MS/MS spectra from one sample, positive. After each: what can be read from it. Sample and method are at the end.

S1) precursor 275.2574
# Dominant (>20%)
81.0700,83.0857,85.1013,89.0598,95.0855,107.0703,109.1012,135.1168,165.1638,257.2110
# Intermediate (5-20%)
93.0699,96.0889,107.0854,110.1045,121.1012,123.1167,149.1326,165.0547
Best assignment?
Ion formula probably C16H35O3+. Another ion of the same compound would help confirm this. Confidence 0.82. Retention time: 5.6 min.
Fragment ions: 81.0700 C6H9+; 83.0857 C6H11+; 85.1013 C6H13+; 93.0699 C7H9+; 95.0855 C7H11+; 107.0703 C4H11O3+; 107.0854 C8H11+; 109.1012 C8H13+

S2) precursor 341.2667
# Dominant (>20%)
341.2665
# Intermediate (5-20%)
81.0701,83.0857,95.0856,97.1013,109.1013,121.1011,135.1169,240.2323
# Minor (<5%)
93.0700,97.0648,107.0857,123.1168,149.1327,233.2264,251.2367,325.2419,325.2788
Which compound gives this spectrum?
Likely formula C18H38O4 ([M+Na]+, ion C18H38NaO4+). Another ion of the same compound would help confirm this. Confidence 0.91. Retention time: 5.7 min.
Fragment ions: 81.0701 C6H9+; 83.0857 C6H11+; 93.0700 C7H9+; 95.0856 C7H11+; 97.0648 C6H9O+; 97.1013 C7H13+; 107.0857 C8H11+; 109.1013 C8H13+; 233.2264 C17H29+; 251.2367 C17H31O+ (CH7NaO3 lost); 341.2665 precursor

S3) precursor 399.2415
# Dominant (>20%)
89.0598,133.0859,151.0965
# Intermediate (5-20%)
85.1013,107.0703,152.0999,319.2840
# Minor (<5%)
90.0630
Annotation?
Tentatively 2-[2-(2-dodecoxyethoxy)ethoxy]ethyl hydrogen sulfate, CCCCCCCCCCCCOCCOCCOCCOS(=O)(=O)O or a related isomer (C18H38O7S, [M+H]+). Confidence 0.63. Retention time: 5.7 min.
Fragment ions: 85.1013 C6H13+; 89.0598 C4H9O2+; 107.0703 C4H11O3+; 133.0859 C6H13O3+; 151.0965 C6H15O4+; 319.2840 C18H39O4+ (SO3 lost)
Ranked candidates for C18H38O7S [M+H]+: 2-[2-(2-dodecoxyethoxy)ethoxy]ethyl hydrogen sulfate, CCCCCCCCCCCCOCCOCCOCCOS(=O)(=O)O, p=63%; none of these, p=37%

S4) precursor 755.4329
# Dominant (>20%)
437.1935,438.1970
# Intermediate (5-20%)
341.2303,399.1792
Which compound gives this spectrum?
Candidate ion formulas, none certain: C38H63N2O13+ (94% of fragment height). Retention time: 5.6 min.

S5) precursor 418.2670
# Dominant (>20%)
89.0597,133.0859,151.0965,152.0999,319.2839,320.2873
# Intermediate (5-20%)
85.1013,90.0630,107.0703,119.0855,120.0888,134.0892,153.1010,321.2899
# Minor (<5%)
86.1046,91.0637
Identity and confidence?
By mass alone: 119.0855 C9H11+, 107.0703 C4H11O3+, 89.0597 C4H9O2+, 85.1013 C6H13+. Often a marker: 89.0597 (polyethylene glycol unit); isomers are possible. Retention time: 5.7 min.

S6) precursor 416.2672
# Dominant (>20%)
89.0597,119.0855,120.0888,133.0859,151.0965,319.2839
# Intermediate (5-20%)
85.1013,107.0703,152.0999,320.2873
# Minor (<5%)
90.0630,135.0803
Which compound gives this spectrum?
Tentatively 2-[2-(2-dodecoxyethoxy)ethoxy]ethyl hydrogen sulfate, CCCCCCCCCCCCOCCOCCOCCOS(=O)(=O)O or a related isomer (C18H38O7S, [M+NH4]+). Confidence 0.64. Retention time: 5.7 min.
Fragment ions: 85.1013 C6H13+; 89.0597 C4H9O2+; 107.0703 C4H11O3+; 119.0855 C9H11+; 133.0859 C6H13O3+; 135.0803 C9H11O+; 151.0965 C6H15O4+; 319.2839 C18H39O4+ (H3NO3S lost)
Ranked candidates for C18H38O7S [M+NH4]+: 2-[2-(2-dodecoxyethoxy)ethoxy]ethyl hydrogen sulfate, CCCCCCCCCCCCOCCOCCOCCOS(=O)(=O)O, p=64%; none of these, p=36%

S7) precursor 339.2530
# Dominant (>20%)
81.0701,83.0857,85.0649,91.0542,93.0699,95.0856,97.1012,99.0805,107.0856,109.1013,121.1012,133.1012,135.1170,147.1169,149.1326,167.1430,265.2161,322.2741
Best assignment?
Candidate ion formulas, none certain: C20H35O4+ (95% of fragment height). The first would be C20H34O4 as [M+H]+. Under C20H35O4+: fragment formulas: 265.2161 C17H29O2+, 167.1430 C11H19O+, 147.1169 C11H15+, 133.1012 C10H13+, 109.1013 C8H13+, 107.0856 C8H11+, 99.0805 C6H11O+, 97.1012 C7H13+, 95.0856 C7H11+, 93.0699 C7H9+, 91.0542 C7H7+, 85.0649 C5H9O+, 83.0857 C6H11+, 81.0701 C6H9+. Retention time: 5.5 min.

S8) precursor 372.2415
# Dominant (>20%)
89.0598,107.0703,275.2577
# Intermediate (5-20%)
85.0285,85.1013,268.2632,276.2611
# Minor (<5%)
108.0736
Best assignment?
Likely 2-(2-dodecoxyethoxy)ethyl hydrogen sulfate, CCCCCCCCCCCCOCCOCCOS(=O)(=O)O or a close isomer (C16H34O6S, [M+NH4]+). Confidence 0.75. Retention time: 5.6 min.
Fragment ions: 85.0285 C4H5O2+; 85.1013 C6H13+; 89.0598 C4H9O2+; 107.0703 C4H11O3+; 275.2577 C16H35O3+ (H3NO3S lost)
Ranked candidates for C16H34O6S [M+NH4]+: 2-(2-dodecoxyethoxy)ethyl hydrogen sulfate, CCCCCCCCCCCCOCCOCCOS(=O)(=O)O, p=75%; none of these, p=25%

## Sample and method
Listed for the study as a whole: Homo sapiens, Propionibacterium acnes
Mass spectrometer: Q Exactive
Preparation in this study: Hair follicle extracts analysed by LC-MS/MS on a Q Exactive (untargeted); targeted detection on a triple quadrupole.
This injection: material: hair follicle extract
Data set: hair follicles propimycin detection
